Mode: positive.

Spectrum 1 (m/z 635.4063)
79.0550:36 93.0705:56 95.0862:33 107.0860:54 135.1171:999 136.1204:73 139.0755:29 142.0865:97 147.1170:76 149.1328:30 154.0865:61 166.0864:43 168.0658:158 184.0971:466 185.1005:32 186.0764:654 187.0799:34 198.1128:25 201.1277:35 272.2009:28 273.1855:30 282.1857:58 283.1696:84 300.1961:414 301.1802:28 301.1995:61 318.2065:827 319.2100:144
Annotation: The ion at 318.2065 would be the monomer if this is a proton-bound dimer. By mass alone: 147.1170 C11H15+, 107.0860 C8H11+, 93.0705 C7H9+. RT 38.8 min.

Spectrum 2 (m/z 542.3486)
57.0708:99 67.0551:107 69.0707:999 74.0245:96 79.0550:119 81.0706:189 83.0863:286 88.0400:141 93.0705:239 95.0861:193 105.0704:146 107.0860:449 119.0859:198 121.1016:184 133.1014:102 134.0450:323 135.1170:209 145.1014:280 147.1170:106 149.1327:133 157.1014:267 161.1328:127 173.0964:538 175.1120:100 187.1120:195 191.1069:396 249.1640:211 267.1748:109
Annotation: By mass alone: 161.1328 C12H17+, 157.1014 C12H13+, 149.1327 C11H17+, 147.1170 C11H15+, 145.1014 C11H13+, 133.1014 C10H13+, 121.1016 C9H13+, 119.0859 C9H11+, 107.0860 C8H11+, 105.0704 C8H9+, 95.0861 C7H11+, 93.0705 C7H9+, 88.0400 C3H6NO2+, 83.0863 C6H11+, 81.0706 C6H9+, 79.0550 C6H7+, 74.0245 C2H4NO2+, 69.0707 C5H9+, 67.0551 C5H7+, 57.0708 C4H9+. RT 38.8 min.

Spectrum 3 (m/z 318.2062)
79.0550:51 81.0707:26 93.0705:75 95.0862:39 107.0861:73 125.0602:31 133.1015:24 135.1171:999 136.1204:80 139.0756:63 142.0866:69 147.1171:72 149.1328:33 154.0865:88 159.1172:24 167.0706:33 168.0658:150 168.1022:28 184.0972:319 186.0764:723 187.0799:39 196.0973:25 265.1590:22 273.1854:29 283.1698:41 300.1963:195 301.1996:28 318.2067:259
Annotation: By mass alone: 147.1171 C11H15+, 107.0861 C8H11+, 93.0705 C7H9+, 79.0550 C6H7+. RT 38.8 min.

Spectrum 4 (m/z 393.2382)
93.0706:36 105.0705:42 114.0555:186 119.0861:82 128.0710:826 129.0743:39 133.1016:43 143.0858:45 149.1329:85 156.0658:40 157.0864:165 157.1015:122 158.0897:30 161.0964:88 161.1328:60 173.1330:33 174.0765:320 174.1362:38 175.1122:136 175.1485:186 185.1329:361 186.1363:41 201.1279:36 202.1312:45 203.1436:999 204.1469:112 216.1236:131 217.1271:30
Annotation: By mass alone: 161.1328 C12H17+, 157.1015 C12H13+, 157.0864 C8H13O3+, 149.1329 C11H17+, 128.0710 C6H10NO2+, 119.0861 C9H11+, 114.0555 C5H8NO2+. RT 38.8 min.

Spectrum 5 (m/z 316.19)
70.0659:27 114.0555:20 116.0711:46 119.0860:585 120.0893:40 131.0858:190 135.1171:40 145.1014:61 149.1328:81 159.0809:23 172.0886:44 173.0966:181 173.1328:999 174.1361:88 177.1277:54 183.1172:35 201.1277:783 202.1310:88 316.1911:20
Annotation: By mass alone: 149.1328 C11H17+, 145.1014 C11H13+, 131.0858 C10H11+, 119.0860 C9H11+. RT 38.8 min.

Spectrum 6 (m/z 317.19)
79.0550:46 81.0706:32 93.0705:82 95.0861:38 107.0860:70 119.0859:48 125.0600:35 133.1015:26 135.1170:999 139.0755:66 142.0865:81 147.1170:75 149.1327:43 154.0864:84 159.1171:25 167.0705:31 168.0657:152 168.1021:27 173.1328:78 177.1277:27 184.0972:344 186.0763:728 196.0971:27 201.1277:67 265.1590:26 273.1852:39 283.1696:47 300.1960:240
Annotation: By mass alone: 147.1170 C11H15+, 107.0860 C8H11+, 93.0705 C7H9+. RT 38.8 min.

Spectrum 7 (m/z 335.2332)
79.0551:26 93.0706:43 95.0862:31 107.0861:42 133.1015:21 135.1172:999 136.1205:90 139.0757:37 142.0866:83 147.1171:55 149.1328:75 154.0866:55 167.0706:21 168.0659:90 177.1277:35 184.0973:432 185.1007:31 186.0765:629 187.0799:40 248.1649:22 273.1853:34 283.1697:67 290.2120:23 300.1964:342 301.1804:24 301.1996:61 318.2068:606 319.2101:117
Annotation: By mass alone: 149.1328 C11H17+, 147.1171 C11H15+, 142.0866 C7H12NO2+. RT 38.8 min.

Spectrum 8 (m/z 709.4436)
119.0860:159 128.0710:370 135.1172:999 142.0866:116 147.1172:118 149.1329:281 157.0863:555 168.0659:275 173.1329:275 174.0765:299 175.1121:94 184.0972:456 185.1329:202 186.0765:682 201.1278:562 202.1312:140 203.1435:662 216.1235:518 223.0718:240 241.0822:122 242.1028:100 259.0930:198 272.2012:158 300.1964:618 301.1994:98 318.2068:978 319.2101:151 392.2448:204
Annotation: By mass alone: 149.1329 C11H17+, 147.1172 C11H15+, 128.0710 C6H10NO2+, 119.0860 C9H11+. RT 38.8 min.

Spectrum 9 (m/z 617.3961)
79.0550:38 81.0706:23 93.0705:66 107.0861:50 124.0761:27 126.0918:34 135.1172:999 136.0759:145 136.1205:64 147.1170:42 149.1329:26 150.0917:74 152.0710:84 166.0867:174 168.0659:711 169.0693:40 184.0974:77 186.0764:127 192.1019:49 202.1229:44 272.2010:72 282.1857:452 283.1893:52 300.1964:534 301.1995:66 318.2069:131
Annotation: By mass alone: 152.0710 C8H10NO2+, 107.0861 C8H11+, 93.0705 C7H9+. RT 38.9 min.

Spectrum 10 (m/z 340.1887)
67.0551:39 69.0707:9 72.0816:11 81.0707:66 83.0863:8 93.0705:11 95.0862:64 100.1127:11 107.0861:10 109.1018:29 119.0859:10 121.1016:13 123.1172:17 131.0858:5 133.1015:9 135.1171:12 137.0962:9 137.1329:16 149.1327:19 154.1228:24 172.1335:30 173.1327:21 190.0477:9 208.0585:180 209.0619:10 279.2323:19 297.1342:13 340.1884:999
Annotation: By mass alone: 149.1327 C11H17+, 137.1329 C10H17+, 133.1015 C10H13+, 123.1172 C9H15+, 121.1016 C9H13+, 119.0859 C9H11+, 109.1018 C8H13+, 107.0861 C8H11+, 100.1127 C6H14N+, 95.0862 C7H11+, 93.0705 C7H9+, 81.0707 C6H9+, 72.0816 C4H10N+, 67.0551 C5H7+. RT 38.9 min.

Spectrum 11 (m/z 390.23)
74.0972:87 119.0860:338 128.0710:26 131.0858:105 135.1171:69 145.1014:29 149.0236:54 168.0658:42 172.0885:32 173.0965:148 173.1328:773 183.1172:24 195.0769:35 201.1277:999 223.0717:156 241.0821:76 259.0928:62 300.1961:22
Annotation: By mass alone: 131.0858 C10H11+, 119.0860 C9H11+, 74.0972 C4H12N+. RT 38.9 min.

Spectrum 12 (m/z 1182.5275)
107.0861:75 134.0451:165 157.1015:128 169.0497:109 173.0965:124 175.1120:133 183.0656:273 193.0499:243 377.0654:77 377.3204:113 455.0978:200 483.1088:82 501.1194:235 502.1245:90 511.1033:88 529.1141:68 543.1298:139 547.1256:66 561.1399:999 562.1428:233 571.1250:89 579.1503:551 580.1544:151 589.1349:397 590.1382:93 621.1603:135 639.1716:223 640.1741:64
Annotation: By mass alone: 157.1015 C12H13+, 107.0861 C8H11+. RT 38.9 min.

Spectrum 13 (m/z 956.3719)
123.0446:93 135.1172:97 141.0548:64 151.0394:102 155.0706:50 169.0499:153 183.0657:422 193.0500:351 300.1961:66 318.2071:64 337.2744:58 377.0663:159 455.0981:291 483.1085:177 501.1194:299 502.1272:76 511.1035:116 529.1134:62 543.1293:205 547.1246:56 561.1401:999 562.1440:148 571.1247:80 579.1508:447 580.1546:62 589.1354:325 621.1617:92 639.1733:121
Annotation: By mass alone: 123.0446 C7H7O2+. RT 38.9 min.

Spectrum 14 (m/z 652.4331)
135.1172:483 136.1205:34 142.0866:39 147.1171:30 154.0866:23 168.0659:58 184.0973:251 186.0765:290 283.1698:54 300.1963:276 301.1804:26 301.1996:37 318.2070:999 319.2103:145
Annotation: Unassigned. RT 38.9 min.

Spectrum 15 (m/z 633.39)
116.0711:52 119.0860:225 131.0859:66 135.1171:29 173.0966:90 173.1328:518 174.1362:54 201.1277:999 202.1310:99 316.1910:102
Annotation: By mass alone: 131.0859 C10H11+, 119.0860 C9H11+, 116.0711 C5H10NO2+. RT 38.9 min.

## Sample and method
Source: Aspergillus aculeatus
MS platform: Q Exactive
Study: FAC-MS A terreus
Keywords: FAC-MS
Repository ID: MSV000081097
